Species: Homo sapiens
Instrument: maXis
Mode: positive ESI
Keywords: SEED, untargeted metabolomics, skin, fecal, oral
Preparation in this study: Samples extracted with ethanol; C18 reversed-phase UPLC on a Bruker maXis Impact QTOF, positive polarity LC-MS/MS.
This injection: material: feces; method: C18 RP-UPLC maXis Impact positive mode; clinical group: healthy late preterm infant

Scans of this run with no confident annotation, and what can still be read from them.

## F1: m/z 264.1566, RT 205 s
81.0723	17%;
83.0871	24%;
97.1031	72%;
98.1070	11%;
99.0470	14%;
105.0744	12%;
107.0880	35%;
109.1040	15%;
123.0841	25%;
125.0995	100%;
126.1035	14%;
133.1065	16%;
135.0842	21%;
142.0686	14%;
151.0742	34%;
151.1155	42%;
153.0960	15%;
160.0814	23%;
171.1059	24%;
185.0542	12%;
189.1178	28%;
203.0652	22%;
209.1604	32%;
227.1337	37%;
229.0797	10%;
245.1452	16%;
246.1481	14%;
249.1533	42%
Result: Neutral losses: H2O to 246.1481. By mass alone: 97.1031 C7H13+, 83.0871 C6H11+.

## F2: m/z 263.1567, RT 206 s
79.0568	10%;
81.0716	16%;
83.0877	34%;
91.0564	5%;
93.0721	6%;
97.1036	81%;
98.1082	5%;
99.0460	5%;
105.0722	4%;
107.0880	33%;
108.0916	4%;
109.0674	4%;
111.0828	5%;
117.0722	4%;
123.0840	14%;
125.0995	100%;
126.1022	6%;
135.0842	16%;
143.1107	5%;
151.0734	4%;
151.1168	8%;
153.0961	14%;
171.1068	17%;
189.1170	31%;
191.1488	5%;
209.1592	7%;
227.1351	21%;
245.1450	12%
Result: Neutral losses: H2O to 245.1450, 2 H2O to 227.1351. By mass alone: 81.0716 C6H9+.

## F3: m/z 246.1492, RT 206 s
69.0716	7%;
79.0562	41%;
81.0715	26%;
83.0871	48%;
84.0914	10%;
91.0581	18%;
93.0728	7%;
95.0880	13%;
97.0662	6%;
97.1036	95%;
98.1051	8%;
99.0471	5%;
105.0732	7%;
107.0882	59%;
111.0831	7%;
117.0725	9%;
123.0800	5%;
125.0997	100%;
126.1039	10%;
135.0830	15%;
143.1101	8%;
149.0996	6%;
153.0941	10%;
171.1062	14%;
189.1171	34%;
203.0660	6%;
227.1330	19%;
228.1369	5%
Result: By mass alone: 83.0871 C6H11+, 81.0715 C6H9+, 79.0562 C6H7+, 69.0716 C5H9+.

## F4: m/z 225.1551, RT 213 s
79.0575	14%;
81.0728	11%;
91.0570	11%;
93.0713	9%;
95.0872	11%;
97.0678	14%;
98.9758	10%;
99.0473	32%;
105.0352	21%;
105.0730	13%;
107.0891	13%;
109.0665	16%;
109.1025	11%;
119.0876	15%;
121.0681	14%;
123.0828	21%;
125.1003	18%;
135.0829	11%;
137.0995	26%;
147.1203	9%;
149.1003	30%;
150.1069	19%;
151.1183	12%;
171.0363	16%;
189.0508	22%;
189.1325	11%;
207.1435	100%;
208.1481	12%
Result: Neutral losses: H2O to 207.1435, 2 H2O to 189.1325.

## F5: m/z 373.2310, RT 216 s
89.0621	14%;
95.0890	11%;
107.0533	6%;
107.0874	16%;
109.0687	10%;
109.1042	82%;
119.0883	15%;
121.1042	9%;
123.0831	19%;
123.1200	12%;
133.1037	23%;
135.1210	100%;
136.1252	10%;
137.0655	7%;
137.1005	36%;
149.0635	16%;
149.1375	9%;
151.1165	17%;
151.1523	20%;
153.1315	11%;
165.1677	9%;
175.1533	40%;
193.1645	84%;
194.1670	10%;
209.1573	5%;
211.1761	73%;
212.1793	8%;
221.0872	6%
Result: Neutral losses: C6H10O5 to 211.1761, C6H12O6 to 193.1645. By mass alone: 107.0874 C8H11+.

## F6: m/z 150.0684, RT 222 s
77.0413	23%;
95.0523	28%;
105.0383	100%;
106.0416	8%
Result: Formula candidates: C4H12N3OS+ (score 0.09, explains 74%).

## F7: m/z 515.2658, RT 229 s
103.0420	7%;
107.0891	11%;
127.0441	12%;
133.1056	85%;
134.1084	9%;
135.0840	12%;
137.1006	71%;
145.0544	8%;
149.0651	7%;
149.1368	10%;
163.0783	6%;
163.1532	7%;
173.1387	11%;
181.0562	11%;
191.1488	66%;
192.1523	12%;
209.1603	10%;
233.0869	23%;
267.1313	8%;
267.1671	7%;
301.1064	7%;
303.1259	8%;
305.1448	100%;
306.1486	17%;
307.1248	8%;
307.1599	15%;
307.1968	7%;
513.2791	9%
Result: Best ion formula, uncertain: C26H43O8S+. This ion alone may not settle the call. (p = 0.67).
Peak formulas, by exact mass: 133.1056 C7H17S+ | 135.0840 C6H15OS+ | 149.0651 C6H13O2S+ | 163.0783 C7H15O2S+ | 191.1488 C10H23OS+ | 233.0869 C10H17O4S+ | 303.1259 C14H23O5S+ | 305.1448 C14H25O5S+ | 307.1248 C13H23O6S+ | 307.1599 C14H27O5S+ | 307.1968 C15H31O4S+

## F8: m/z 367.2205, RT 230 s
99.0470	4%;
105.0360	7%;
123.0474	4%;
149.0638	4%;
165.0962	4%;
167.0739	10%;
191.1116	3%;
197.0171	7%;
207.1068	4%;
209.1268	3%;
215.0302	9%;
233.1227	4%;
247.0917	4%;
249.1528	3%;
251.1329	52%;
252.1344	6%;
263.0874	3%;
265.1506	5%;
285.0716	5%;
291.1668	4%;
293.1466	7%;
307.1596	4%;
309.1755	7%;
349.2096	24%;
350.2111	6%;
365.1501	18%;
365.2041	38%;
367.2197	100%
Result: Neutral losses: H2O to 349.2096.

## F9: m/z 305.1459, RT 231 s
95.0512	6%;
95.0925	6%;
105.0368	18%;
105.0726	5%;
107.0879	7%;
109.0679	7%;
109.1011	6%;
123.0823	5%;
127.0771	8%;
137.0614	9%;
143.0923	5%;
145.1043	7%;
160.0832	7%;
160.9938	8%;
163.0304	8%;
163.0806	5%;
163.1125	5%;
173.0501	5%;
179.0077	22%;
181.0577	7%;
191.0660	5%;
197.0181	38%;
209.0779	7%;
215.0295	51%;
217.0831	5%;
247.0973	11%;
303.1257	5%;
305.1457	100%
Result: By mass alone: 127.0771 C7H11O2+, 123.0823 C8H11O+.

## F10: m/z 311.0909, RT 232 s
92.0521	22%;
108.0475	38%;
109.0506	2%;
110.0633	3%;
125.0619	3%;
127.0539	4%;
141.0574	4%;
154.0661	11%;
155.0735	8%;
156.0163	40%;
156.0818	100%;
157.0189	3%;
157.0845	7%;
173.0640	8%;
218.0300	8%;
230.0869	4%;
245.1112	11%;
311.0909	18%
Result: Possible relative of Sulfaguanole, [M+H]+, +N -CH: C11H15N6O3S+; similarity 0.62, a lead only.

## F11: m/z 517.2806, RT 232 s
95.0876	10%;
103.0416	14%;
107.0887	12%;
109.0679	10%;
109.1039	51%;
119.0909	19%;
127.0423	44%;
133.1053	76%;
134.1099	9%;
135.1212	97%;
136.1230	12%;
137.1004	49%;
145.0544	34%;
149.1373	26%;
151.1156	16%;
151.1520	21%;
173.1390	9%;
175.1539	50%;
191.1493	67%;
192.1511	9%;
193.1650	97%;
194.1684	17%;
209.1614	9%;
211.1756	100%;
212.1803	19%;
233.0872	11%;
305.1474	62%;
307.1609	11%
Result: Unassigned.

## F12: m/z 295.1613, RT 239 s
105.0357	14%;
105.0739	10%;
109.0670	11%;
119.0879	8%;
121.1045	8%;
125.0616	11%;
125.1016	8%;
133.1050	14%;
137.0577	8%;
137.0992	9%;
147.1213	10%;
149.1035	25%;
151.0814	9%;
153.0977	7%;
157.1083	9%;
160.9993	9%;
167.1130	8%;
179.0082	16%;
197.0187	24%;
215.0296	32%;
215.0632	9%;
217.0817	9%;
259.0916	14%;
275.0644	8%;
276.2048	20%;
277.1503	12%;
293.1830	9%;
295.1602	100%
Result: Neutral losses: H2O to 277.1503, C6H10O4 to 149.1035. By mass alone: 125.0616 C7H9O2+.

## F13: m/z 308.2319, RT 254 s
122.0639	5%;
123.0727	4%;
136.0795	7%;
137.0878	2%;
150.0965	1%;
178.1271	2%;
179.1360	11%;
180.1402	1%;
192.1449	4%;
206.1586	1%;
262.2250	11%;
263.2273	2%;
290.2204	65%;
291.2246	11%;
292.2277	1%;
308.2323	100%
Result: Neutral losses: H2O to 290.2204, CH2O2 to 262.2250. Formula candidates: C17H30N3O2+ (score 0.54, explains 37%). The first would be C17H29N3O2 as [M+H]+. Under C17H30N3O2+: assigned ions: 290.2204 C17H28N3O+, 262.2250 C16H28N3+.

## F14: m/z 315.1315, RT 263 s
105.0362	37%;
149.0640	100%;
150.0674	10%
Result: Best ion formula, uncertain: C17H19N2O4+. This scan alone may not settle the call. Some main peaks are unassigned, so the spectrum may be mixed.

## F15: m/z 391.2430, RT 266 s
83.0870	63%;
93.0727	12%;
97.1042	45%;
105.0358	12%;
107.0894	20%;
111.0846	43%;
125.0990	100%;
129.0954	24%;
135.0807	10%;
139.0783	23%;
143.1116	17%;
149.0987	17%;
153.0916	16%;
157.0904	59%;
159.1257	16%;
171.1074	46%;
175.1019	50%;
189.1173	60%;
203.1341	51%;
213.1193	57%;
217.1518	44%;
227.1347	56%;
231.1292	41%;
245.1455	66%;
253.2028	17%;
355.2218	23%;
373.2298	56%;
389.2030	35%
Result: Neutral losses: H2O to 373.2298, 2 H2O to 355.2218. By mass alone: 83.0870 C6H11+.
